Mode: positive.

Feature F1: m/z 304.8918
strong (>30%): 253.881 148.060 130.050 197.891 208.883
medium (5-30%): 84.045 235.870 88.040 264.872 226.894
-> Reads as inorganic or metal-containing ion. (p = 0.80). Retention 2.1 min.

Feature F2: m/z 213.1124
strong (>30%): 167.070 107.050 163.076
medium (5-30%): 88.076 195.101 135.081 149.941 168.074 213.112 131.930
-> Tentatively 4-(3-hydroxypropyl)-2,6-dimethoxyphenol, COc1cc(CCCO)cc(OC)c1O (C11H16O4, [M+H]+). Likely class: Phenols. (p = 0.65). Retention 2.2 min.
Chance of each structure for C11H16O4 [M+H]+: 4-(3-hydroxypropyl)-2,6-dimethoxyphenol, COc1cc(CCCO)cc(OC)c1O, p=65%; none of these, p=35%
Peak formulas, by exact mass: 107.050 C7H7O+; 135.081 C9H11O+ loss of C2H6O3; 163.076 C10H11O2+ loss of CH6O2; 167.070 C9H11O3+ loss of C2H6O; 195.101 C11H15O3+ loss of H2O; 213.112 precursor

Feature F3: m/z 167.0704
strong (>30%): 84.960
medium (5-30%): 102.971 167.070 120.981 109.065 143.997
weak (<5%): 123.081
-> Composition C9H11O3+; not identified further. May be an in-source fragment. Much of the strong signal is not assigned to this ion. Retention 2.2 min.

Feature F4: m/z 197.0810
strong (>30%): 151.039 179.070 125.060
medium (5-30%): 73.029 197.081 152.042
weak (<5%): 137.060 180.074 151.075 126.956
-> Tentatively beta-Hydroxypropiovanillone, COc1cc(C(=O)CCO)ccc1O (C10H12O4, [M+H]+). Likely class: Organooxygen compounds. (p = 0.57). Retention 2.2 min.
Chance of each structure for C10H12O4 [M+H]+: beta-Hydroxypropiovanillone, COc1cc(C(=O)CCO)ccc1O, p=57%; 3-hydroxy-1-(3-hydroxy-4-methoxyphenyl)propan-1-one, COc1ccc(C(=O)CCO)cc1O, p=3%; none of these, p=40%
Peak formulas, by exact mass: 73.029 C3H5O2+; 125.060 C7H9O2+ loss of C3H4O2; 137.060 C8H9O2+ loss of C2H4O2; 151.039 C8H7O3+ loss of C2H6O; 151.075 C9H11O2+ loss of CH2O2; 179.070 C10H11O3+ loss of H2O; 197.081 precursor

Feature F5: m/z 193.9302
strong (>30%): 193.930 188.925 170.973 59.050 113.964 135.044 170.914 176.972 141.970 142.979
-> Reads as inorganic or metal-containing ion. (p = 0.80). Retention 2.2 min.

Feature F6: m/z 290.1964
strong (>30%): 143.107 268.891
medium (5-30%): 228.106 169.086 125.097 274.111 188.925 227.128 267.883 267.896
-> Best ion formula, uncertain: C14H28NO5+. (p = 0.65). Retention 2.2 min.
Peak formulas, by exact mass: 125.097 C8H13O+; 143.107 C8H15O2+; 227.128 C12H19O4+ loss of C2H9NO

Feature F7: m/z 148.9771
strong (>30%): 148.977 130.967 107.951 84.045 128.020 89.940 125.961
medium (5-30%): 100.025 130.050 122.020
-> Reads as inorganic or metal-containing ion. (p = 0.80). Retention 2.2 min.

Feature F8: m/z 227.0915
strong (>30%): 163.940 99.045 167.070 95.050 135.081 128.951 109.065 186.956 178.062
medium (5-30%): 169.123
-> Best ion formula, uncertain: C11H15O5+. (p = 0.87). Retention 2.2 min.
Peak formulas, by exact mass: 95.050 C6H7O+; 99.045 C5H7O2+; 109.065 C7H9O+; 135.081 C9H11O+ loss of C2H4O4; 167.070 C9H11O3+ loss of C2H4O2; 178.062 C10H10O3+•

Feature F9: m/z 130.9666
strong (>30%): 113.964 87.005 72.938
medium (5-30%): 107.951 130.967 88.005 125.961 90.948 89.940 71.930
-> Likely iron adduct ion: FeC2H5NO2+. (p = 0.97). Retention 2.2 min.

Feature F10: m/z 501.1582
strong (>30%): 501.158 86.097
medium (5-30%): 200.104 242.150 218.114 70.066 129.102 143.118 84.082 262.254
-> Small ions: 143.118 C7H15N2O+, 129.102 C6H13N2O+, 86.097 C5H12N+. Possible markers: 86.097 (leucine or isoleucine immonium). Retention 2.2 min.

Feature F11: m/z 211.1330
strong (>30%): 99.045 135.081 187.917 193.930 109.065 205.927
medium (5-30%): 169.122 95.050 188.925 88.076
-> C12H19O3+; most likely C12H18O3 as [M+H]+. No structure assigned. (p = 0.80). Retention 2.2 min.
Peak formulas, by exact mass: 95.050 C6H7O+; 99.045 C5H7O2+; 109.065 C7H9O+; 135.081 C9H11O+ loss of C3H8O2; 169.122 C10H17O2+ loss of C2H2O

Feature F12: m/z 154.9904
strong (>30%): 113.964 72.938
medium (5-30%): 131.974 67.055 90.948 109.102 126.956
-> Reads as inorganic or metal-containing ion. (p = 0.80). Retention 2.2 min.

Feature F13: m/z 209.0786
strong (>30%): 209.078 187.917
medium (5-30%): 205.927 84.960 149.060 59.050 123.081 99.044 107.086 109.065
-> Best ion formula, uncertain: C9H14NaO4+. A better scan would help confirm this. Retention 2.3 min.

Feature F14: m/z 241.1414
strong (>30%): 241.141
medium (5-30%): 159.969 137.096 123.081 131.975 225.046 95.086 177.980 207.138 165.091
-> No confident match or formula. Retention 2.3 min.

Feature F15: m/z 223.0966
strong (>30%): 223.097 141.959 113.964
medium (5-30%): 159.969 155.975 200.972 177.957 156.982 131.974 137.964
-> Best ion formula, uncertain: C12H15O4+. The call may need more than this one scan. Much of the strong signal is not assigned to this ion. Retention 2.3 min.

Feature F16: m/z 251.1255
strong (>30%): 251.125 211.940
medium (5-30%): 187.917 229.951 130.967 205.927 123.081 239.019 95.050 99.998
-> Best ion formula, uncertain: C12H20NaO4+. A better scan would help confirm this. Retention 2.3 min.

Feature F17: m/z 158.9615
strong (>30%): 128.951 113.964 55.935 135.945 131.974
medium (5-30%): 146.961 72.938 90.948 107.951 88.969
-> Reads as inorganic or metal-containing ion. (p = 0.80). Retention 2.3 min.

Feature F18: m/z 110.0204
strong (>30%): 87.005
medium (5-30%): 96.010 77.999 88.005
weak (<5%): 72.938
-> Likely magnesium adduct ion: MgC2H4N3O+. A better scan would help confirm this. (p = 0.89). Retention 2.3 min.

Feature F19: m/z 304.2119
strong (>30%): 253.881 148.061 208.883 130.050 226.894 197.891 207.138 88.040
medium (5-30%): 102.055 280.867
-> Best ion formula, uncertain: C15H30NO5+. A better scan would help confirm this. Much of the strong signal is not assigned to this ion. Retention 2.3 min.

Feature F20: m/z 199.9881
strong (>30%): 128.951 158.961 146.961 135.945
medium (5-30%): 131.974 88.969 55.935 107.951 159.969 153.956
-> Reads as inorganic or metal-containing ion. (p = 0.80). Retention 2.3 min.

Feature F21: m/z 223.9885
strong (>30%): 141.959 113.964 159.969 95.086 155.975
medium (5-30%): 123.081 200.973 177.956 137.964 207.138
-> Reads as inorganic or metal-containing ion. A better scan would help confirm this. (p = 0.78). Retention 2.4 min.

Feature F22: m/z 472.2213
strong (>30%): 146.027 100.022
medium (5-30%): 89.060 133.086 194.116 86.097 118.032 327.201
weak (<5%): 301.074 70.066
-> Small ions: 133.086 C6H13O3+, 89.060 C4H9O2+, 86.097 C5H12N+. Possible markers: 89.060 (polyethylene glycol unit). Retention 2.4 min.

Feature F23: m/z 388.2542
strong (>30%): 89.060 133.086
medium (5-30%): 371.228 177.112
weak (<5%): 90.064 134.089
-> Likely Octaethylene glycol, OCCOCCOCCOCCOCCOCCOCCOCCO (C16H34O9, [M+NH4]+). Likely class: Organooxygen compounds. (p = 0.89). Retention 2.4 min.
Chance of each structure for C16H34O9 [M+NH4]+: Octaethylene glycol, OCCOCCOCCOCCOCCOCCOCCOCCO, p=89%; none of these, p=11%
Peak formulas, by exact mass: 89.060 C4H9O2+ (*CCOCCO); 133.086 C6H13O3+ (*CCOCCOCCO); 177.112 C8H17O4+ (*CCOCCOCCOCCO); 371.228 C16H35O9+ loss of NH3

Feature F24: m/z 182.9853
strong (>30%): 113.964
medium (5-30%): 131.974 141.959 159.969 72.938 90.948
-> Reads as inorganic or metal-containing ion. (p = 0.80). Retention 2.4 min.

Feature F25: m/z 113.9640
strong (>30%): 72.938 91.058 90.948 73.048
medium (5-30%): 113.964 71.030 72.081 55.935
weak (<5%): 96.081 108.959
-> Likely iron adduct ion: FeC2H4NO+. (p = 0.97). Retention 2.4 min.

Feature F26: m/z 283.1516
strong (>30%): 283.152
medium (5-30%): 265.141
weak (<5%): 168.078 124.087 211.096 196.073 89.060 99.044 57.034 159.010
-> C13H24NaO5+; most likely C13H24O5 as [M+Na]+. No structure assigned. A better scan would help confirm this. (p = 0.78). Retention 2.4 min.
Peak formulas, by exact mass: 57.034 C3H5O+; 89.060 C4H9O2+; 99.044 C5H7O2+; 211.096 C9H16NaO4+ loss of C4H8O; 265.141 C13H22NaO4+ loss of H2O; 283.152 precursor

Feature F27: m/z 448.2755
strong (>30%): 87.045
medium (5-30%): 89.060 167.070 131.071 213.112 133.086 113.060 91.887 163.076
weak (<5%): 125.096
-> Best ion formula, uncertain: C18H42NO11+. (p = 0.66). Retention 2.4 min.
Peak formulas, by exact mass: 87.045 C4H7O2+; 89.060 C4H9O2+; 113.060 C6H9O2+; 125.096 C8H13O+; 131.071 C6H11O3+; 133.086 C6H13O3+; 163.076 C10H11O2+; 167.070 C9H11O3+; 213.112 C11H17O4+

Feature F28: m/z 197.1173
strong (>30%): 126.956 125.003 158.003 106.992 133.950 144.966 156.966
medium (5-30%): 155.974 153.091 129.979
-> Best ion formula, uncertain: C11H17O3+. Much of the strong signal is not assigned to this ion. Retention 2.4 min.

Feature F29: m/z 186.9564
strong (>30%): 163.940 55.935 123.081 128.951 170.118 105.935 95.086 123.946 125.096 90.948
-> Reads as inorganic or metal-containing ion. (p = 0.80). Retention 2.4 min.

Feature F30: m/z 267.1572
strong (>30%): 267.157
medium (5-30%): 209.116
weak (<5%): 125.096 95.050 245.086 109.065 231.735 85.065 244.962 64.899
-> C13H24NaO4+; most likely C13H24O4 as [M+Na]+. No structure assigned. A better scan would help confirm this. (p = 0.71). Retention 2.4 min.
Peak formulas, by exact mass: 85.065 C5H9O+; 95.050 C6H7O+; 109.065 C7H9O+; 125.096 C8H13O+; 209.116 C10H18NaO3+ loss of C3H6O; 267.157 precursor

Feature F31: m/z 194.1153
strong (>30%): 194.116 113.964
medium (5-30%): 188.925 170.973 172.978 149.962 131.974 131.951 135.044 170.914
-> Reads as inorganic or metal-containing ion. A better scan would help confirm this. (p = 0.78). Retention 2.4 min.

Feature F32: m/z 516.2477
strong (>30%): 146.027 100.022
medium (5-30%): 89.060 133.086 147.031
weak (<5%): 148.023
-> Small ions: 133.086 C6H13O3+, 89.060 C4H9O2+. Possible markers: 133.086 (polyethylene glycol unit), 89.060 (polyethylene glycol unit). Retention 2.5 min.

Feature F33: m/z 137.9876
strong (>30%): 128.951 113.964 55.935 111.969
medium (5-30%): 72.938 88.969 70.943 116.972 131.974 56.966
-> Reads as inorganic or metal-containing ion. (p = 0.80). Retention 2.5 min.

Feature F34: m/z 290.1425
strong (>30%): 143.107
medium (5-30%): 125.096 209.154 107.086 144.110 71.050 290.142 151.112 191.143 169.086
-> Candidate ion formulas, none certain: C13H24NO4S+, score 0.68. If right, neutral C13H23NO4S, [M+H]+. If C13H24NO4S+: main product ions: 209.154 C13H21O2+, 191.143 C13H19O+, 169.086 C9H13O3+, 151.112 C10H15O+, 143.107 C8H15O2+, 125.096 C8H13O+, 107.086 C8H11+, 71.050 C4H7O+. Retention 2.5 min.

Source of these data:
Species: Homo sapiens
Instrument: Q Exactive
Study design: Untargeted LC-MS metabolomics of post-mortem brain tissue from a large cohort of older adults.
This injection: material: brain tissue
Data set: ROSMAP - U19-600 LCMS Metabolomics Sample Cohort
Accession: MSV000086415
